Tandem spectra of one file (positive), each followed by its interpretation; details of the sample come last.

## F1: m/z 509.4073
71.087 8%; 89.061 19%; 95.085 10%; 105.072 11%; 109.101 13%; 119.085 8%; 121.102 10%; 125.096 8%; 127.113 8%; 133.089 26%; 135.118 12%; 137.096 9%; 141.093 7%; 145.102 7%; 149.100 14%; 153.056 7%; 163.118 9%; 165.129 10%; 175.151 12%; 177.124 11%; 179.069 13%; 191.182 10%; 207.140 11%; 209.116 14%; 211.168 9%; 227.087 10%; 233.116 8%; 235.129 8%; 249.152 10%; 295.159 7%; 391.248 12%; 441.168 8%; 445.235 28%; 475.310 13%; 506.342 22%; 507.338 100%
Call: Tentative composition C27H57O8+. The call may need more than this one scan. Observed at 484 s.

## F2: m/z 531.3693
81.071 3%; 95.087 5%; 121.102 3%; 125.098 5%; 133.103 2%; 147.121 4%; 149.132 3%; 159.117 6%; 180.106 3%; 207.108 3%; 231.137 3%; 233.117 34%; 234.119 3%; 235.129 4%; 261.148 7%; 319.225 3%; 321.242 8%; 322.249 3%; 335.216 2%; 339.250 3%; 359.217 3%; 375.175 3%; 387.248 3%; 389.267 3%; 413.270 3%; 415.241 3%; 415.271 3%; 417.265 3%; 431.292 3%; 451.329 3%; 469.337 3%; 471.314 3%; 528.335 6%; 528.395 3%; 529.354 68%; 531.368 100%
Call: Tentative composition C30H52NaO6+. This scan alone may not settle the call. Observed at 502 s.

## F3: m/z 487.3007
95.047 5%; 95.088 10% [C7H11+]; 121.102 7% [C9H13+]; 123.080 6% [C8H11O+]; 133.105 6%; 145.102 8% [C11H13+]; 149.128 5%; 161.136 6%; 175.109 7%; 189.164 9% [C14H21+]; 215.178 8%; 249.108 5%; 249.155 7%; 263.046 23% [C13H12O4P+]; 264.052 5%; 265.052 6%; 299.209 5%; 319.110 62% [C17H20O4P+]; 320.112 9%; 335.221 6%; 375.174 100% [C21H28O4P+]; 376.179 12%; 431.240 7% [C25H36O4P+ (loss of C4H8)]; 485.116 6%; 485.327 25%; 487.306 28%
Call: Ion C29H44O4P+, likely [M+H]+ of C29H43O4P; structure open. Observed at 504 s.
Structure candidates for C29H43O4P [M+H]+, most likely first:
CC(C)(C)c1cc2c(c(C(C)(C)C)c1)OP(=O)(O)Oc1c(cc(C(C)(C)C)cc1C(C)(C)C)C2: 0.53
CC(C)(C)c1ccc2c(C(C)(C)C)c1Cc1c(C(C)(C)C)ccc(c1C(C)(C)C)OP(=O)(O)O2: 0.04
COP1(=O)Oc2c(cc(C(C)(C)C)cc2C(C)(C)C)-c2cc(C(C)(C)C)cc(C(C)(C)C)c2O1: 0.04
CC(C)(C)c1cc2c(c(C(C)(C)C)c1)Cc1c(cc(C(C)(C)C)cc1C(C)(C)C)OP(=O)(O)O2: 0.04
other: 0.35

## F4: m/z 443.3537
81.069 3% [C6H9+]; 107.085 4% [C8H11+]; 111.116 2% [C8H15+]; 131.085 2% [C10H11+]; 133.102 7% [C10H13+]; 135.116 3% [C10H15+]; 171.113 3%; 173.097 4% [C12H13O+]; 183.119 8% [C14H15+]; 191.107 4% [C12H15O2+]; 197.134 3% [C15H17+]; 201.129 4% [C14H17O+]; 211.149 6% [C16H19+]; 213.168 3%; 239.143 4% [C17H19O+]; 249.160 3%; 263.240 2% [C18H31O+]; 269.188 3%; 273.265 4%; 285.184 5% [C19H25O2+]; 286.190 3%; 303.275 2%; 319.226 5% [C20H31O3+]; 337.289 3% [C25H37+]; 343.300 3% [C24H39O+]; 345.278 2% [C23H37O2+ (loss of C6H10O)]; 353.167 2%; 365.327 7%; 379.341 3% [C28H43+ (loss of CH2O2 + H2O)]; 383.331 3% [C27H43O+ (loss of C2H4O2)]; 407.335 9% [C29H43O+ (loss of 2 H2O)]; 425.346 6% [C29H45O2+ (loss of H2O)]; 426.347 2%; 441.256 3%; 441.306 4%; 443.353 100% [C29H47O3+ precursor]
Call: Tentative composition C29H47O3+. Observed at 505 s.
Structure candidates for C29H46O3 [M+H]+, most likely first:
7-dehydroporiferasterol peroxide, CCC(C=CC(C)C1CCC2C1(C)CCC1C23C=CC2(CC(O)CCC12C)OO3)C(C)C: 0.14
CCC(O)(CC)CCCC(C)C1=CCC2C3=CC=C4CC(O)CC(O)C4(C)C3CCC12C: 0.04
other: 0.82

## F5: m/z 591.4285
317.174 5% [C19H25O4+]; 411.364 100% [C29H47O+]; 412.367 33%; 413.372 4%; 429.373 4%; 588.554 2%; 589.372 14%; 589.431 49%; 591.432 6% [C35H59O7+ precursor]
Call: Ion C35H59O7+, likely [M+H]+ of C35H58O7; structure open. This scan alone may not settle the call. Observed at 510 s.
Structure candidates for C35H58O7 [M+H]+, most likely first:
CCC(CCC(C)C1CCC2C3C(=O)C=C4CC(OC5OC(CO)C(O)C(O)C5O)CCC4(C)C3CCC12C)C(C)C: 0.43
other: 0.57

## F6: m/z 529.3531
81.069 3%; 95.088 4%; 117.072 4% [C9H9+]; 121.102 4% [C9H13+]; 133.102 4% [C10H13+]; 147.120 3%; 149.098 4% [C10H13O+]; 151.112 4%; 161.141 4%; 165.092 4% [C10H13O2+]; 179.109 5% [C11H15O2+]; 189.131 3%; 191.108 3% [C12H15O2+]; 193.121 3%; 203.178 5%; 209.116 4%; 233.116 41%; 234.123 4%; 261.190 4%; 319.227 44%; 320.232 17%; 343.220 3%; 429.242 4%; 451.357 3% [C29H48NaO2+ (loss of CH2O4)]; 491.379 3%; 526.357 5%; 527.339 32%; 529.354 100% [C30H50NaO6+ precursor]
Call: Tentative composition C30H50NaO6+. This scan alone may not settle the call. Observed at 515 s.

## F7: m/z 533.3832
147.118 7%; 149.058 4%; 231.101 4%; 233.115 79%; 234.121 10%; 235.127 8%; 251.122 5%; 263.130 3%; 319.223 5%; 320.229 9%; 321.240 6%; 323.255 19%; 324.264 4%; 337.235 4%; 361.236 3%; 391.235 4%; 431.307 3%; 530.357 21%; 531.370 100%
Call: Tentative composition C30H54NaO6+. Observed at 520 s.

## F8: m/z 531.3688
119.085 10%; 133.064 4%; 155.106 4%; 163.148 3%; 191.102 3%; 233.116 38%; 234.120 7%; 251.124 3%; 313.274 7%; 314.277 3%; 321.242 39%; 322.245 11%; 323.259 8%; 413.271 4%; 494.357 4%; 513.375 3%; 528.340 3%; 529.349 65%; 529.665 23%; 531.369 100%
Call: Ion C30H52NaO6+, likely [M+Na]+ of C30H52O6; structure open. Observed at 526 s.

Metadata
Source: Homo sapiens
Acquired on: maXis
Study design: Untargeted metabolomics of human fecal and plasma samples, a subset of two larger datasets, matched between the two sample types.
Preparation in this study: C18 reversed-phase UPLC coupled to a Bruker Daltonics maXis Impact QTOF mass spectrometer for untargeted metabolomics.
Method: C18 RP-UPLC, Bruker maXis Impact
Dataset: ONR Fecal match - ONR Plasma match
Tags: human feces, human plasma
